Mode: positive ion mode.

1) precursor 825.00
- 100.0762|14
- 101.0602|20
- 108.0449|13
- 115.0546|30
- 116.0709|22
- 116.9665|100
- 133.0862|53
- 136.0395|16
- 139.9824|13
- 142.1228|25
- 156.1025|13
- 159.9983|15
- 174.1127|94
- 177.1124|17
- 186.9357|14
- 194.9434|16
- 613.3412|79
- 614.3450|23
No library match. No confident formula. By mass alone: 174.1127 C8H16NO3+, 156.1025 C8H14NO2+, 142.1228 C8H16NO+, 133.0862 C6H13O3+, 116.0709 C5H10NO2+, 115.0546 C9H7+, 108.0449 C6H6NO+, 101.0602 C5H9O2+, 100.0762 C5H10NO+. Often a marker: 133.0862 (polyethylene glycol unit); isomers are possible. Retention 4.2 min.

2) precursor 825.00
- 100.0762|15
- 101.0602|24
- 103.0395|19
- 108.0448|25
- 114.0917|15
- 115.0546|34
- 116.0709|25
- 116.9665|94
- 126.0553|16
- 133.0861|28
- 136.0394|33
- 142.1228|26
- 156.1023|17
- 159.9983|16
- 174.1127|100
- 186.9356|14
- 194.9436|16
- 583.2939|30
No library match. No confident formula. By mass alone: 174.1127 C8H16NO3+, 156.1023 C8H14NO2+, 142.1228 C8H16NO+, 133.0861 C6H13O3+, 126.0553 C6H8NO2+, 116.0709 C5H10NO2+, 115.0546 C9H7+, 114.0917 C6H12NO+, 108.0448 C6H6NO+, 103.0395 C4H7O3+, 101.0602 C5H9O2+, 100.0762 C5H10NO+. Often a marker: 133.0861 (polyethylene glycol unit); isomers are possible. Retention 4.2 min.

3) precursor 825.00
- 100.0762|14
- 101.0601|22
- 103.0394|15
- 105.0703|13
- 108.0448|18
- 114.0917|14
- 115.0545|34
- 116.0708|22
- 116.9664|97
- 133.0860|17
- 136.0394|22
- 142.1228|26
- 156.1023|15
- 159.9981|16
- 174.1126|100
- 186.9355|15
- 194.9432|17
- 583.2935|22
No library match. No confident formula. By mass alone: 174.1126 C8H16NO3+, 156.1023 C8H14NO2+, 142.1228 C8H16NO+, 133.0860 C6H13O3+, 116.0708 C5H10NO2+, 115.0545 C9H7+, 114.0917 C6H12NO+, 108.0448 C6H6NO+, 105.0703 C8H9+, 103.0394 C4H7O3+, 101.0601 C5H9O2+, 100.0762 C5H10NO+. Often a marker: 133.0860 (polyethylene glycol unit); isomers are possible. Retention 4.2 min.

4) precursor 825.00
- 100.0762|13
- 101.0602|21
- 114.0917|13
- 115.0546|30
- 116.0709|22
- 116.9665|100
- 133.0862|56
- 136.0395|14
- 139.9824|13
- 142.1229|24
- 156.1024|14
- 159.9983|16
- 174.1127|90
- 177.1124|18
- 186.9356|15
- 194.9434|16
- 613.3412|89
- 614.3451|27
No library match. No confident formula. By mass alone: 174.1127 C8H16NO3+, 156.1024 C8H14NO2+, 142.1229 C8H16NO+, 133.0862 C6H13O3+, 116.0709 C5H10NO2+, 115.0546 C9H7+, 114.0917 C6H12NO+, 101.0602 C5H9O2+, 100.0762 C5H10NO+. Often a marker: 133.0862 (polyethylene glycol unit); isomers are possible. Retention 4.2 min.

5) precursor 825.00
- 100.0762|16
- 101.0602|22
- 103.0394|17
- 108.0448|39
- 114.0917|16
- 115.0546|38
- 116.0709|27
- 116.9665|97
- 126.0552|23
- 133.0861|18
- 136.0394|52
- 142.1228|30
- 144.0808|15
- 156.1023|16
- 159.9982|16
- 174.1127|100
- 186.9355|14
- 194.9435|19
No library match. No confident formula. By mass alone: 174.1127 C8H16NO3+, 156.1023 C8H14NO2+, 144.0808 C10H10N+, 142.1228 C8H16NO+, 133.0861 C6H13O3+, 126.0552 C6H8NO2+, 116.0709 C5H10NO2+, 115.0546 C9H7+, 114.0917 C6H12NO+, 108.0448 C6H6NO+, 103.0394 C4H7O3+, 101.0602 C5H9O2+, 100.0762 C5H10NO+. Often a marker: 133.0861 (polyethylene glycol unit); isomers are possible. Retention 4.2 min.

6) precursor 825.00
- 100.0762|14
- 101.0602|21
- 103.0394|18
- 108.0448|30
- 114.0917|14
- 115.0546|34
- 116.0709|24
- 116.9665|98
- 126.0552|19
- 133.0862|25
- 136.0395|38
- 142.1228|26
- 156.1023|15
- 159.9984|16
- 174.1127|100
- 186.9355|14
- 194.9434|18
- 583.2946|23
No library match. No confident formula. By mass alone: 174.1127 C8H16NO3+, 156.1023 C8H14NO2+, 142.1228 C8H16NO+, 133.0862 C6H13O3+, 126.0552 C6H8NO2+, 116.0709 C5H10NO2+, 115.0546 C9H7+, 114.0917 C6H12NO+, 108.0448 C6H6NO+, 103.0394 C4H7O3+, 101.0602 C5H9O2+, 100.0762 C5H10NO+. Often a marker: 133.0862 (polyethylene glycol unit); isomers are possible. Retention 4.2 min.

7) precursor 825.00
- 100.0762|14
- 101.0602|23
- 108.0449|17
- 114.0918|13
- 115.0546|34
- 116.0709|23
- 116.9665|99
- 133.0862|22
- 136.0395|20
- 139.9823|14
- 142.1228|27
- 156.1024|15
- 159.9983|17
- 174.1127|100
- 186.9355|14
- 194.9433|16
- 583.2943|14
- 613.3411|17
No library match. No confident formula. By mass alone: 174.1127 C8H16NO3+, 156.1024 C8H14NO2+, 142.1228 C8H16NO+, 133.0862 C6H13O3+, 116.0709 C5H10NO2+, 115.0546 C9H7+, 114.0918 C6H12NO+, 108.0449 C6H6NO+, 101.0602 C5H9O2+, 100.0762 C5H10NO+. Often a marker: 133.0862 (polyethylene glycol unit); isomers are possible. Retention 4.2 min.

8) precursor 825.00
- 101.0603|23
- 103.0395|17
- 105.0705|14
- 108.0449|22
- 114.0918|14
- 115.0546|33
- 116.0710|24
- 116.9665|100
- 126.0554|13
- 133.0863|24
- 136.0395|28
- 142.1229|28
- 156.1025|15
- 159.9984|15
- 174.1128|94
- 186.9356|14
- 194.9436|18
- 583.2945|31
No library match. No confident formula. By mass alone: 174.1128 C8H16NO3+, 156.1025 C8H14NO2+, 142.1229 C8H16NO+, 133.0863 C6H13O3+, 126.0554 C6H8NO2+, 116.0710 C5H10NO2+, 115.0546 C9H7+, 114.0918 C6H12NO+, 108.0449 C6H6NO+, 105.0705 C8H9+, 103.0395 C4H7O3+, 101.0603 C5H9O2+. Often a marker: 133.0863 (polyethylene glycol unit); isomers are possible. Retention 4.2 min.

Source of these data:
Instrument: Q Exactive HF
Preparation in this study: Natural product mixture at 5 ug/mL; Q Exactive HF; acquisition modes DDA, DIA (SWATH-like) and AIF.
Dose: 5 ug/mL
Material: mixture of natural product standards
Method: all-ion fragmentation (AIF), Q Exactive HF
Run type: standard
Project: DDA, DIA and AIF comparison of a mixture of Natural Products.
Tags: DDA MS/MS, DIA, AIF, Natural Products
